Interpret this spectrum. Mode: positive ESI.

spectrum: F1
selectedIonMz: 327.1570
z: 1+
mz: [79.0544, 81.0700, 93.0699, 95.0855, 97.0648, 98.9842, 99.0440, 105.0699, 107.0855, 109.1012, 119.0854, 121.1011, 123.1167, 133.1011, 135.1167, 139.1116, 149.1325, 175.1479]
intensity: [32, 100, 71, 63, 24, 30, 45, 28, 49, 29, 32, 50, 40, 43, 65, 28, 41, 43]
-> Best ion formula, uncertain: C18H24NaO4+. This ion alone may not settle the call. Retention time: 5.5 min.
Peak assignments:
  m/z 175.1479 C13H19+
  m/z 149.1325 C11H17+
  m/z 139.1116 C9H15O+
  m/z 135.1167 C10H15+
  m/z 133.1011 C10H13+
  m/z 123.1167 C9H15+
  m/z 119.0854 C9H11+
  m/z 109.1012 C8H13+
  m/z 107.0855 C8H11+
  m/z 105.0699 C8H9+
  m/z 99.0440 C5H7O2+
  m/z 97.0648 C6H9O+
  m/z 95.0855 C7H11+
  m/z 93.0699 C7H9+
  m/z 81.0700 C6H9+
  m/z 79.0544 C6H7+

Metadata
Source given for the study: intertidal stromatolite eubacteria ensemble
MS platform: Q Exactive
Method: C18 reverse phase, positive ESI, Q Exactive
Material: pool water (dissolved organic matter)
Site: S2
Setting: stromatolite barrage pool
Title: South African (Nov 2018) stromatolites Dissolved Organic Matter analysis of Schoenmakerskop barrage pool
